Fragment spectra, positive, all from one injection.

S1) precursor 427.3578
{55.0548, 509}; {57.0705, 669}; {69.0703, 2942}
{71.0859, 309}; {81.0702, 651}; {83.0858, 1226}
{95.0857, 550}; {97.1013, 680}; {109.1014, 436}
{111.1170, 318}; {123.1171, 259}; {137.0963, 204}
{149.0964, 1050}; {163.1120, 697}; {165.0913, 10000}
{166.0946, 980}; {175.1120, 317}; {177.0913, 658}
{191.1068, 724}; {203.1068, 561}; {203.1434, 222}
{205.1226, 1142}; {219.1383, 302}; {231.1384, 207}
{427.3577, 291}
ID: Ion C29H47O2+, likely [M+H]+ of C29H46O2; structure open. tR 6.6 min.
Peak assignments: 427.3577 precursor; 205.1226 C13H17O2+; 203.1068 C13H15O2+; 191.1068 C12H15O2+; 177.0913 C11H13O2+; 165.0913 C10H13O2+; 163.1120 C11H15O+; 149.0964 C10H13O+; 109.1014 C8H13+; 97.1013 C7H13+; 95.0857 C7H11+; 83.0858 C6H11+; 81.0702 C6H9+; 69.0703 C5H9+; 57.0705 C4H9+; 55.0548 C4H7+
Structure candidates for C29H46O2 [M+H]+, most likely first: 49% CC(C)=CCCC(C)=CCCC(C)CCCC1(C)CCc2c(C)c(O)c(C)c(C)c2O1; 51% other

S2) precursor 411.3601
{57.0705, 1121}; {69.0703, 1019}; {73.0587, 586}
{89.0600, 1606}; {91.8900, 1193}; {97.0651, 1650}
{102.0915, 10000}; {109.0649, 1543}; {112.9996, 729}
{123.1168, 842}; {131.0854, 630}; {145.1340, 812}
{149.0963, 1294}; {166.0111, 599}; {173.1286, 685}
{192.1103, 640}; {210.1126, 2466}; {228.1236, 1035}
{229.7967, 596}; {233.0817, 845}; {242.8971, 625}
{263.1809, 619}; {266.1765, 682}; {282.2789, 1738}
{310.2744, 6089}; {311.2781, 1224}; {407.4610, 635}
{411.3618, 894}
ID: Small ions: 173.1286 C8H17N2O2+, 149.0963 C10H13O+, 145.1340 C7H17N2O+, 131.0854 C10H11+, 123.1168 C9H15+, 109.0649 C7H9O+, 102.0915 C5H12NO+, 97.0651 C6H9O+, 89.0600 C4H9O2+, 69.0703 C5H9+. Commonly read as 89.0600 (polyethylene glycol unit), though other structures fit. No confident formula. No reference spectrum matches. tR 6.6 min.

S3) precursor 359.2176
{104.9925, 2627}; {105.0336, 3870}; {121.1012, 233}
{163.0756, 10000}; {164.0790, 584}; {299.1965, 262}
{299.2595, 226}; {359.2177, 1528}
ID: Tentative formulas, best first: C17H31N2O6+ 0.16. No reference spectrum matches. tR 6.6 min.

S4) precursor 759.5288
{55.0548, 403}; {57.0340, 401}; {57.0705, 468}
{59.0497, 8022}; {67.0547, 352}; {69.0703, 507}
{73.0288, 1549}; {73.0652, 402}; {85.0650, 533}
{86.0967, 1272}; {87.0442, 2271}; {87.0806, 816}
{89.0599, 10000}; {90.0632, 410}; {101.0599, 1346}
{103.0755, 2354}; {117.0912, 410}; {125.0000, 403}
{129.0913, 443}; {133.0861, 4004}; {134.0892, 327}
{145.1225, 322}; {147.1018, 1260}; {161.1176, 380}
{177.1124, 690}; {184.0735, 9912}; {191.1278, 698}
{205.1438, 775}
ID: Small ions: 147.1018 C7H15O3+, 133.0861 C6H13O3+, 103.0755 C5H11O2+, 101.0599 C5H9O2+, 89.0599 C4H9O2+, 87.0806 C5H11O+, 87.0442 C4H7O2+, 86.0967 C5H12N+, 85.0650 C5H9O+, 73.0288 C3H5O2+, 69.0703 C5H9+, 59.0497 C3H7O+. Commonly read as 133.0861 (polyethylene glycol unit), 89.0599 (polyethylene glycol unit), though other structures fit. Tentative formulas, best first: C40H76N2O9P+ 0.30. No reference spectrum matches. tR 6.8 min.

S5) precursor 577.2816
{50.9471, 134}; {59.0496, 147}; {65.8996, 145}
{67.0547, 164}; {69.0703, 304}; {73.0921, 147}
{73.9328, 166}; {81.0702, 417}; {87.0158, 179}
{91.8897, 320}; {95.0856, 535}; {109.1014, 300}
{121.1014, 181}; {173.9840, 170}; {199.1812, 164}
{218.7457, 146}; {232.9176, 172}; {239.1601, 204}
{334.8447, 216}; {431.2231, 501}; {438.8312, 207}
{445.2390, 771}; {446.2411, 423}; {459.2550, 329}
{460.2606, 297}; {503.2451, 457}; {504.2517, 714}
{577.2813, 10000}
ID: Best ion formula, uncertain: C29H46NaO8S+. tR 6.9 min.
Peak assignments: 577.2813 precursor; 504.2517 C26H41NaO6S+•; 503.2451 C26H40NaO6S+ loss of C3H6O2; 459.2550 C25H40NaO4S+ loss of C4H6O4; 445.2390 C24H38NaO4S+ loss of C5H8O4; 431.2231 C23H36NaO4S+ loss of C6H10O4; 121.1014 C9H13+; 109.1014 C8H13+; 95.0856 C7H11+; 81.0702 C6H9+; 69.0703 C5H9+; 67.0547 C5H7+; 59.0496 C3H7O+

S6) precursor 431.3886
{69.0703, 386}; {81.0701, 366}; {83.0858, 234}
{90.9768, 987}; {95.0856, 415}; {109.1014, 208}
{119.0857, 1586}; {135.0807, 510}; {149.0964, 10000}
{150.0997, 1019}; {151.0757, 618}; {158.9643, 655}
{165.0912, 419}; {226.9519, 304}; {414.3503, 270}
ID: Ion C29H51O2+, likely [M+H]+ of C29H50O2; structure open. tR 6.9 min.
Peak assignments: 165.0912 C10H13O2+; 151.0757 C9H11O2+; 149.0964 C10H13O+; 135.0807 C9H11O+; 119.0857 C9H11+; 95.0856 C7H11+
Structure candidates for C29H50O2 [M+H]+, most likely first: 11% alpha-Tocopherol, Cc1c(C)c2c(c(C)c1O)CCC(C)(CCCC(C)CCCC(C)CCCC(C)C)O2; 5% Cc1c(C)c2c(c(C)c1O)CC(C)(CCCC(C)CCCC(C)CCCC(C)C)OC2; 4% COc1cc2c(c(C)c1C)OC(C)(CCCC(C)CCCC(C)CCCC(C)C)CC2; 80% other

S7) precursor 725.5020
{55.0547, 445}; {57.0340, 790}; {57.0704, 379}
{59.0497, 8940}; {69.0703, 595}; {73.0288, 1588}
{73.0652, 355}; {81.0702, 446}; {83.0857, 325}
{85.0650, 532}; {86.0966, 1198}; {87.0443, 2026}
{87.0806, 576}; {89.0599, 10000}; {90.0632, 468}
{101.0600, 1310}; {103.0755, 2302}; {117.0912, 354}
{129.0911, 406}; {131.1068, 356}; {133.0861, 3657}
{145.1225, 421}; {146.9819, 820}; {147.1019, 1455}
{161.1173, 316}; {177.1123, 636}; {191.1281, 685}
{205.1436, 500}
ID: Small ions: 147.1019 C7H15O3+, 133.0861 C6H13O3+, 103.0755 C5H11O2+, 101.0600 C5H9O2+, 89.0599 C4H9O2+, 87.0806 C5H11O+, 87.0443 C4H7O2+, 86.0966 C5H12N+, 85.0650 C5H9O+, 73.0288 C3H5O2+, 69.0703 C5H9+, 59.0497 C3H7O+, 57.0340 C3H5O+. Commonly read as 133.0861 (polyethylene glycol unit), 89.0599 (polyethylene glycol unit), though other structures fit. No confident formula. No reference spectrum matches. tR 6.9 min.

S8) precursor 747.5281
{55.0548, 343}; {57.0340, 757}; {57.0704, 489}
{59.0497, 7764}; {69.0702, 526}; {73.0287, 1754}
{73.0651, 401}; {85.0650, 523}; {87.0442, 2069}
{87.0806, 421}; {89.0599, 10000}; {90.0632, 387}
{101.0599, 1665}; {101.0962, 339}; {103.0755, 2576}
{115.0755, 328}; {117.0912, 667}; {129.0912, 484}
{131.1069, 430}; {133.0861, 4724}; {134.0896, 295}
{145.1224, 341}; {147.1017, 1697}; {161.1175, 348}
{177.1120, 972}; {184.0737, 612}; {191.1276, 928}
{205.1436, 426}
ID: Small ions: 147.1017 C7H15O3+, 133.0861 C6H13O3+, 117.0912 C6H13O2+, 103.0755 C5H11O2+, 101.0599 C5H9O2+, 89.0599 C4H9O2+, 87.0442 C4H7O2+, 85.0650 C5H9O+, 73.0287 C3H5O2+, 69.0702 C5H9+, 59.0497 C3H7O+, 57.0340 C3H5O+. Commonly read as 133.0861 (polyethylene glycol unit), 89.0599 (polyethylene glycol unit), though other structures fit. Tentative formulas, best first: C40H75O12+ 0.22; C39H76N2O9P+ 0.09. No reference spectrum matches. tR 6.9 min.

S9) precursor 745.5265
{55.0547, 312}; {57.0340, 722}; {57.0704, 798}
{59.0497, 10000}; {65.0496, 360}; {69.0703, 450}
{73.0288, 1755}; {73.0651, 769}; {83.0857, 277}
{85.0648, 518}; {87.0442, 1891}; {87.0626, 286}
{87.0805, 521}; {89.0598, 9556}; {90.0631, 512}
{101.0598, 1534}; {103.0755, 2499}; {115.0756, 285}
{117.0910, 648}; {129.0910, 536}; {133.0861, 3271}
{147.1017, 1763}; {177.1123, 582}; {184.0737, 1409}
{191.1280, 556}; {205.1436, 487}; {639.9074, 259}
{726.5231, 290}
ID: Tentative formulas, best first: C44H73O9+ 0.78. The first would be C44H72O9 as [M+H]+. If C44H73O9+: fragments: 205.1436 C10H21O4+, 191.1280 C9H19O4+, 147.1017 C7H15O3+, 129.0910 C7H13O2+, 117.0910 C6H13O2+, 103.0755 C5H11O2+, 101.0598 C5H9O2+, 87.0805 C5H11O+, 87.0442 C4H7O2+, 85.0648 C5H9O+, 73.0651 C4H9O+, 73.0288 C3H5O2+, 69.0703 C5H9+, 59.0497 C3H7O+, 57.0704 C4H9+, 57.0340 C3H5O+. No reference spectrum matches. tR 7.1 min.

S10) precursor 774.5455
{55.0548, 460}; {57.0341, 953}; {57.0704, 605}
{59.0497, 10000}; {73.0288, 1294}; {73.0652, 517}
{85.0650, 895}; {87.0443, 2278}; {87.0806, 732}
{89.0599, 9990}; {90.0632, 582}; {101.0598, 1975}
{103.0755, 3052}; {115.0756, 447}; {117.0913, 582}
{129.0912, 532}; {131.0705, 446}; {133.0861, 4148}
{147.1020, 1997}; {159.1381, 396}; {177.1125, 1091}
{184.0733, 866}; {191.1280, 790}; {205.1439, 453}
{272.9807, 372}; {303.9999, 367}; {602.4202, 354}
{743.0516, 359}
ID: Best ion formula, uncertain: C45H77NO7P+. A better scan would help confirm this. tR 7.2 min.
Peak assignments: 205.1439 C10H21O4+; 191.1280 C9H19O4+; 184.0733 C5H15NO4P+; 147.1020 C7H15O3+; 131.0705 C6H11O3+; 129.0912 C7H13O2+; 117.0913 C6H13O2+; 115.0756 C6H11O2+; 103.0755 C5H11O2+; 101.0598 C5H9O2+; 87.0806 C5H11O+; 87.0443 C4H7O2+; 85.0650 C5H9O+; 73.0652 C4H9O+; 73.0288 C3H5O2+; 59.0497 C3H7O+; 57.0704 C4H9+; 57.0341 C3H5O+; 55.0548 C4H7+

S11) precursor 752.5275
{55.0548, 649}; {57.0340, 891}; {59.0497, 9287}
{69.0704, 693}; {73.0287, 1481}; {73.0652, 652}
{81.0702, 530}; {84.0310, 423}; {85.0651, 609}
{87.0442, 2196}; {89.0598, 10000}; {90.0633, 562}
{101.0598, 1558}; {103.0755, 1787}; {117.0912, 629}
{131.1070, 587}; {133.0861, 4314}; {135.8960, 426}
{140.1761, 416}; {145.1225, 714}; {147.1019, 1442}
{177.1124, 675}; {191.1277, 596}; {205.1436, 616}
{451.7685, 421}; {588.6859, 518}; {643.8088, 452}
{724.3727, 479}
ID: Small ions: 147.1019 C7H15O3+, 145.1225 C8H17O2+, 133.0861 C6H13O3+, 131.1070 C7H15O2+, 117.0912 C6H13O2+, 103.0755 C5H11O2+, 101.0598 C5H9O2+, 89.0598 C4H9O2+, 87.0442 C4H7O2+, 85.0651 C5H9O+, 81.0702 C6H9+, 73.0652 C4H9O+, 73.0287 C3H5O2+, 69.0704 C5H9+, 59.0497 C3H7O+, 57.0340 C3H5O+, 55.0548 C4H7+. Commonly read as 133.0861 (polyethylene glycol unit), 89.0598 (polyethylene glycol unit), though other structures fit. No confident formula. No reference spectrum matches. tR 7.3 min.

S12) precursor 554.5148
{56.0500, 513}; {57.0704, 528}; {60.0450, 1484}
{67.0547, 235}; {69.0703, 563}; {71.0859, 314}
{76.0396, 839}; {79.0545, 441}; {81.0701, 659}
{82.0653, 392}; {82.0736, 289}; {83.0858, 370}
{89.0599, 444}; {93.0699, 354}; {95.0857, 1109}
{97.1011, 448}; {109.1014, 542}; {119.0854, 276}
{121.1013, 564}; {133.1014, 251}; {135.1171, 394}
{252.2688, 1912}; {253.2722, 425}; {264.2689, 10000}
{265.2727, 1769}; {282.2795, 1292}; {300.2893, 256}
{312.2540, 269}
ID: Probably Cer 34:1;O3, C34H67NO4, as [M+H]+. tR 7.5 min.
Peak assignments: 282.2795 C18H36NO+; 264.2689 C18H34N+; 252.2688 C17H34N+; 121.1013 C9H13+; 109.1014 C8H13+; 97.1011 C7H13+; 95.0857 C7H11+; 81.0701 C6H9+; 79.0545 C6H7+; 76.0396 C2H6NO2+; 69.0703 C5H9+; 60.0450 C2H6NO+; 57.0704 C4H9+; 56.0500 C3H6N+

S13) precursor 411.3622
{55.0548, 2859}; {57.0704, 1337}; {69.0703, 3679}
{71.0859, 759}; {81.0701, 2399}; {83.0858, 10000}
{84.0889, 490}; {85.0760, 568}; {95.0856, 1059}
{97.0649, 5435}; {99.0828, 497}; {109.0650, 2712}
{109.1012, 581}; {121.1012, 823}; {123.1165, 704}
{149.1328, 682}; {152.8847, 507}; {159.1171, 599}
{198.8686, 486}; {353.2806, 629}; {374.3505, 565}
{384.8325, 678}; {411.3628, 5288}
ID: Tentatively Stigmasta-4,22-dien-3-one, CCC(C=CC(C)C1CCC2C3CCC4=CC(=O)CCC4(C)C3CCC12C)C(C)C (C29H46O, [M+H]+). Likely class: Steroids and steroid derivatives. tR 7.5 min.
Peak assignments: 411.3628 precursor; 159.1171 C12H15+; 149.1328 C11H17+; 123.1165 C9H15+; 121.1012 C9H13+; 109.1012 C8H13+; 109.0650 C7H9O+; 97.0649 C6H9O+; 95.0856 C7H11+; 83.0858 C6H11+; 81.0701 C6H9+; 71.0859 C5H11+; 69.0703 C5H9+; 57.0704 C4H9+; 55.0548 C4H7+
Structure candidates for C29H46O [M+H]+, most likely first: 57% Stigmasta-4,22-dien-3-one, CCC(C=CC(C)C1CCC2C3CCC4=CC(=O)CCC4(C)C3CCC12C)C(C)C; 43% other

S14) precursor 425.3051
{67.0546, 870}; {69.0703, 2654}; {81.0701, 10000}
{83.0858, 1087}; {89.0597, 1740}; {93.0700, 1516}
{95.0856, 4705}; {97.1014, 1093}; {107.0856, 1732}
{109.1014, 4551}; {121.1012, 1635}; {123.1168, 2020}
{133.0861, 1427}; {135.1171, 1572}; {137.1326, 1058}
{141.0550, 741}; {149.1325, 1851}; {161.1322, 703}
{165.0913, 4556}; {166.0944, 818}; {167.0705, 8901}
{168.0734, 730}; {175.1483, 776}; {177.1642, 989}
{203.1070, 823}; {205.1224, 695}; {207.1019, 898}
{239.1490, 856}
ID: Ion C28H41O3+, likely [M+H]+ of C28H40O3; structure open. Likely class: Prenol lipids. tR 7.6 min.
Peak assignments: 207.1019 C12H15O3+; 205.1224 C13H17O2+; 203.1070 C13H15O2+; 177.1642 C13H21+; 175.1483 C13H19+; 167.0705 C9H11O3+; 165.0913 C10H13O2+; 161.1322 C12H17+; 149.1325 C11H17+; 141.0550 C7H9O3+; 137.1326 C10H17+; 135.1171 C10H15+; 123.1168 C9H15+; 121.1012 C9H13+; 109.1014 C8H13+; 107.0856 C8H11+; 97.1014 C7H13+; 95.0856 C7H11+; 93.0700 C7H9+; 83.0858 C6H11+; 81.0701 C6H9+; 69.0703 C5H9+; 67.0546 C5H7+
Structure candidates for C28H40O3 [M+H]+, most likely first: 45% COC1=CC(=O)C(C)=C(CC=C(C)CCC=C(C)CCC=C(C)CCC=C(C)C)C1=O; 3% COC1=CC(=O)C(CC=C(C)CCC=C(C)CCC=C(C)CCC=C(C)C)=C(C)C1=O (in silico); 52% other

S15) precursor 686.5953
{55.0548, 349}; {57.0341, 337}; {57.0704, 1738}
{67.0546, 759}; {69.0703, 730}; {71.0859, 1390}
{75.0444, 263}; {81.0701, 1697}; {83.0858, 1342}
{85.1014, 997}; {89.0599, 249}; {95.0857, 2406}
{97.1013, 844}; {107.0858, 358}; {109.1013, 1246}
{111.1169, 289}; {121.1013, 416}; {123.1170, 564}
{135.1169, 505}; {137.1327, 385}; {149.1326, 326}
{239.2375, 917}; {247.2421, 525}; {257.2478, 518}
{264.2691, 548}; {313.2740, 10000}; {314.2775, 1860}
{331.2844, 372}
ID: Ion C40H80NO7+, likely [M+NH4]+ of C40H76O7; structure open. tR 7.8 min.
Peak assignments: 313.2740 C19H37O3+; 264.2691 C18H34N+; 257.2478 C16H33O2+; 247.2421 C18H31+; 239.2375 C16H31O+; 135.1169 C10H15+; 123.1170 C9H15+; 121.1013 C9H13+; 109.1013 C8H13+; 97.1013 C7H13+; 95.0857 C7H11+; 85.1014 C6H13+; 83.0858 C6H11+; 81.0701 C6H9+; 71.0859 C5H11+; 69.0703 C5H9+; 67.0546 C5H7+; 57.0704 C4H9+

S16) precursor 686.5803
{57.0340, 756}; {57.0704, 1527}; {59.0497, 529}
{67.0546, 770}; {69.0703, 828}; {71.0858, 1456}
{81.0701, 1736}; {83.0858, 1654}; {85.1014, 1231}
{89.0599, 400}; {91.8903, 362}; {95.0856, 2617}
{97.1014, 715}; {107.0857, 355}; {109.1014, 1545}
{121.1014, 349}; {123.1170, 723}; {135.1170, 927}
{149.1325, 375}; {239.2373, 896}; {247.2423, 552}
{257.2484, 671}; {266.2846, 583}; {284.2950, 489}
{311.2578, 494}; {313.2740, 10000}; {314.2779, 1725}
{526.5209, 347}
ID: Small ions: 135.1170 C10H15+, 123.1170 C9H15+, 109.1014 C8H13+, 97.1014 C7H13+, 95.0856 C7H11+, 85.1014 C6H13+, 83.0858 C6H11+, 81.0701 C6H9+, 71.0858 C5H11+, 69.0703 C5H9+, 67.0546 C5H7+, 59.0497 C3H7O+, 57.0704 C4H9+, 57.0340 C3H5O+. No confident formula. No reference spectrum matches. tR 7.9 min.

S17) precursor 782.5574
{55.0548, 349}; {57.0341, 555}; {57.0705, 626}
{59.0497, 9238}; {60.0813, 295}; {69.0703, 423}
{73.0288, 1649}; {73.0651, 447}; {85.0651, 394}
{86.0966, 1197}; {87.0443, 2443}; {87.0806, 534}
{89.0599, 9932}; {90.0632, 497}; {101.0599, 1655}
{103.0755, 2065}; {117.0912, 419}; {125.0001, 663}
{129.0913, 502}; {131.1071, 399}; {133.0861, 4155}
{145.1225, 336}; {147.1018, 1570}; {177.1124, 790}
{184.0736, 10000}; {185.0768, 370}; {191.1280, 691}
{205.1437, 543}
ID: Small ions: 147.1018 C7H15O3+, 133.0861 C6H13O3+, 129.0913 C7H13O2+, 103.0755 C5H11O2+, 101.0599 C5H9O2+, 89.0599 C4H9O2+, 87.0806 C5H11O+, 87.0443 C4H7O2+, 86.0966 C5H12N+, 73.0288 C3H5O2+, 59.0497 C3H7O+, 57.0705 C4H9+. Commonly read as 133.0861 (polyethylene glycol unit), 89.0599 (polyethylene glycol unit), though other structures fit. No confident formula. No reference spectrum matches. tR 8.1 min.

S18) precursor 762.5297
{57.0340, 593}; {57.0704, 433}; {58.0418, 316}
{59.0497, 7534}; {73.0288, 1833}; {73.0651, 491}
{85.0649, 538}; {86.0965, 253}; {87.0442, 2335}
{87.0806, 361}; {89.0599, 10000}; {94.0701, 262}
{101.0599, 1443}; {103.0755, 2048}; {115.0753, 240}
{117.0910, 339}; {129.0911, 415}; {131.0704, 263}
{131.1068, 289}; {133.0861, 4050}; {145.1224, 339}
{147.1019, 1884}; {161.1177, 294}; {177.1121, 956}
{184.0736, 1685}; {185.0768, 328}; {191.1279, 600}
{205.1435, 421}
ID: Small ions: 147.1019 C7H15O3+, 133.0861 C6H13O3+, 103.0755 C5H11O2+, 101.0599 C5H9O2+, 89.0599 C4H9O2+, 87.0442 C4H7O2+, 85.0649 C5H9O+, 73.0288 C3H5O2+, 59.0497 C3H7O+, 57.0340 C3H5O+. Commonly read as 133.0861 (polyethylene glycol unit), 89.0599 (polyethylene glycol unit), though other structures fit. No confident formula. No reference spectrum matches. tR 8.2 min.

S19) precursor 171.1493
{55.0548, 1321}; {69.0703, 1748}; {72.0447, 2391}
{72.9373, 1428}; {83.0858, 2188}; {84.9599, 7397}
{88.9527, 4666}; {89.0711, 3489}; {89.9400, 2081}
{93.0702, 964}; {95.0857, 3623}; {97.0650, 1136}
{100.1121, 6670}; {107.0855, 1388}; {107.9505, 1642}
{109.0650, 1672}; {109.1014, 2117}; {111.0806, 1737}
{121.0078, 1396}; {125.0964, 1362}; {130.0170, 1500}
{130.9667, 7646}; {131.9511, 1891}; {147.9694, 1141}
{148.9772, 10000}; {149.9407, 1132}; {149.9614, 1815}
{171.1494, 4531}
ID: Best ion formula, uncertain: C9H19N2O+. Much of the strong signal is not assigned to this ion. tR 9.4 min.

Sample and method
Organism or sample type: Mus musculus
MS platform: Q Exactive
Sample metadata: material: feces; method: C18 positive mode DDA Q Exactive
Project: Maternal Infant Mouse Antibiotics
Tags: antibiotics, milk
Accession: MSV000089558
